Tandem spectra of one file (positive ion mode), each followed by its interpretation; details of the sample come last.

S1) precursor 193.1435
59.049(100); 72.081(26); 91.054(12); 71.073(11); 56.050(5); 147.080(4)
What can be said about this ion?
C9H21O4+; most likely C9H20O4 as [M+H]+. No structure assigned. Class: Organooxygen compounds. Confidence 0.90. It comes off at 4.5 min.
Peak assignments: 59.049: C3H7O+; 91.054: C7H7+
Ranked candidates for C9H20O4 [M+H]+: 2-[2-(2-hydroxypropoxy)propoxy]propan-1-ol, CC(O)COC(C)COC(C)CO, p=0.19; 1-[2-(2-hydroxypropoxy)propoxy]propan-2-ol, CC(O)COCC(C)OCC(C)O, p=0.10; 3-[3-(3-hydroxypropoxy)propoxy]propan-1-ol, OCCCOCCCOCCCO, p=0.07; none of these, p=0.64

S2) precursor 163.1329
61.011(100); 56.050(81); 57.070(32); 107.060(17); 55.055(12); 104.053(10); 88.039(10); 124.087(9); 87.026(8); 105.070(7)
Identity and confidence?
Ion formula probably C8H19O3+. Some main peaks are unassigned, so the spectrum may be mixed. It comes off at 4.5 min.

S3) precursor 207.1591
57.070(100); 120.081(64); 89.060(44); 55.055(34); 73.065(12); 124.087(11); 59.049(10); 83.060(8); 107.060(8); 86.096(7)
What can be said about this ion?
Low-mass fragments fit 124.087 C6H10N3+, 120.081 C8H10N+, 107.060 C6H7N2+, 89.060 C4H9O2+, 86.096 C5H12N+, 83.060 C4H7N2+, 73.065 C4H9O+, 59.049 C3H7O+, 57.070 C4H9+. It comes off at 4.6 min.

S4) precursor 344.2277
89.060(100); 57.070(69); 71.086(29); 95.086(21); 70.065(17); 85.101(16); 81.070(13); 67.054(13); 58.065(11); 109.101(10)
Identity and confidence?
Ion formula probably C14H34NO8+. This spectrum alone may not be enough to confirm it. Confidence 0.72. It comes off at 4.6 min.
Peak assignments: 57.070: C4H9+; 67.054: C5H7+; 71.086: C5H11+; 81.070: C6H9+; 85.101: C6H13+; 89.060: C4H9O2+; 95.086: C7H11+; 109.101: C8H13+
Ranked candidates for C14H30O8 [M+NH4]+: heptaethylene glycol, OCCOCCOCCOCCOCCOCCOCCO, p=0.37; none of these, p=0.63

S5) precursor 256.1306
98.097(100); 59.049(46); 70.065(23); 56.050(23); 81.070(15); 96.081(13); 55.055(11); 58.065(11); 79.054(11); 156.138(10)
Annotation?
Low-mass fragments fit 156.138 C9H18NO+, 98.097 C6H12N+, 96.081 C6H10N+, 81.070 C6H9+, 79.054 C6H7+, 70.065 C4H8N+, 59.049 C3H7O+, 58.065 C3H8N+, 56.050 C3H6N+, 55.055 C4H7+. It comes off at 4.6 min.

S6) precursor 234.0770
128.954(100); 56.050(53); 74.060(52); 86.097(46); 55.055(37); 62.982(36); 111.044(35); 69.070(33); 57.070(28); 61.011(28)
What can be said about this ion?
Ion formula C7H17NNaO4S+; adduct and structure open. Another ion of the same compound would help confirm this. Confidence 0.98. It comes off at 4.7 min.
Peak assignments: 55.055: C4H7+; 56.050: C3H6N+; 57.070: C4H9+; 61.011: C2H5S+; 69.070: C5H9+; 74.060: C3H8NO+; 86.097: C5H12N+; 111.044: C6H7O2+

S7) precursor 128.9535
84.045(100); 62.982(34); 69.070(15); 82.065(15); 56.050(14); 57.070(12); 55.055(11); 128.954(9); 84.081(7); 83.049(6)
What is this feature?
Unassigned. It comes off at 4.7 min.

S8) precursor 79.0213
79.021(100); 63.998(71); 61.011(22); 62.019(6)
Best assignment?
Likely Dimethyl sulfoxide, C[S+](C)[O-] (C2H6OS, [M+H]+). This scan alone may not settle the call. Confidence 0.84. It comes off at 5.0 min.
Peak assignments: 61.011: C2H5S+ (H2O lost); 79.021: C2H7OS+ precursor
Ranked candidates for C2H6OS [M+H]+: Dimethyl sulfoxide, C[S+](C)[O-], p=0.84; none of these, p=0.16

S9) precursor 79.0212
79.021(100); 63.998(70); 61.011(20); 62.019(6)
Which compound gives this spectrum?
[M+H]+ of C2H6OS; probably Dimethyl sulfoxide, C[S+](C)[O-] or a near isomer. Confidence 0.78. It comes off at 5.2 min.
Peak assignments: 61.011: C2H5S+ (H2O lost); 79.021: C2H7OS+ precursor
Ranked candidates for C2H6OS [M+H]+: Dimethyl sulfoxide, C[S+](C)[O-], p=0.39; none of these, p=0.61

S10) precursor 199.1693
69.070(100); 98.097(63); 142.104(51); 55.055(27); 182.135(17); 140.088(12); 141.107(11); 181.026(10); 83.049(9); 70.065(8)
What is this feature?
C12H23O2+; most likely C12H22O2 as [M+H]+. No structure assigned. Some main peaks are unassigned, so the spectrum may be mixed. It comes off at 5.2 min.

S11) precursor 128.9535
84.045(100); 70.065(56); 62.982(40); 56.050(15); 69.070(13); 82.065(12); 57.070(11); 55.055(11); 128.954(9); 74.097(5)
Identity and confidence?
Not annotated. It comes off at 5.3 min.

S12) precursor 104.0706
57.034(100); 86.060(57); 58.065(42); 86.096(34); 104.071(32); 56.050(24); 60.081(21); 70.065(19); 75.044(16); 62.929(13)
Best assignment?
[M+H]+ of C4H9NO2; probably 3-aminoisobutanoic acid, CC(CN)C(=O)O or a near isomer. Class: Carboxylic acids and derivatives. Confidence 0.82. It comes off at 5.4 min.
Peak assignments: 56.050: C3H6N+ (CH4O2 lost); 57.034: C3H5O+ (CH5NO lost); 58.065: C3H8N+ (CH2O2 lost); 60.081: C3H10N+ (CO2 lost); 75.044: C3H7O2+ (CH3N lost); 86.060: C4H8NO+ (H2O lost); 104.071: C4H10NO2+ precursor
Ranked candidates for C4H9NO2 [M+H]+: 3-aminoisobutanoic acid, CC(CN)C(=O)O, p=0.46; none of these, p=0.54

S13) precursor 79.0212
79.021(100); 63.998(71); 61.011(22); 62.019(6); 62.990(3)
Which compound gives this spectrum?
[M+H]+ of C2H6OS; probably Dimethyl sulfoxide, C[S+](C)[O-] or a near isomer. Confidence 0.78. It comes off at 5.6 min.
Peak assignments: 61.011: C2H5S+ (H2O lost); 62.990: CH3OS+ (CH4 lost); 79.021: C2H7OS+ precursor
Ranked candidates for C2H6OS [M+H]+: Dimethyl sulfoxide, C[S+](C)[O-], p=0.39; none of these, p=0.61

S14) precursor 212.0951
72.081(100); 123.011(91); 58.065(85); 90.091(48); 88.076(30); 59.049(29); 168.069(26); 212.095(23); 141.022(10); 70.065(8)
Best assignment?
Ion formula C7H18NO4S+; adduct and structure open. Class: Organic sulfonic acids and derivatives. Confidence 1.00. It comes off at 5.7 min.
Peak assignments: 58.065: C3H8N+; 59.049: C3H7O+; 70.065: C4H8N+; 72.081: C4H10N+; 88.076: C4H10NO+; 90.091: C4H12NO+; 123.011: C3H7O3S+ (C4H11NO lost); 141.022: C3H9O4S+ (C4H9N lost); 168.069: C5H14NO3S+ (C2H4O lost); 212.095: C7H18NO4S+ precursor
Ranked candidates for C7H17NO4S [M+H]+: C[N+](C)(CCO)CCCS(=O)(=O)[O-], p=0.30; none of these, p=0.70

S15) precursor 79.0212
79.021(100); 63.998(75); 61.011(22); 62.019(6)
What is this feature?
[M+H]+ of C2H6OS; probably Dimethyl sulfoxide, C[S+](C)[O-] or a near isomer. Confidence 0.87. It comes off at 5.8 min.
Peak assignments: 61.011: C2H5S+ (H2O lost); 79.021: C2H7OS+ precursor
Ranked candidates for C2H6OS [M+H]+: Dimethyl sulfoxide, C[S+](C)[O-], p=0.45; none of these, p=0.55

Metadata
Sample origin: Escherichia coli
Instrument: Exactive (Thermo Scientific)
Project: MetaboLights MTBLS464 - GNPS Untargeted Metabolomics To Ascertain Antibiotic Modes of Action
Repository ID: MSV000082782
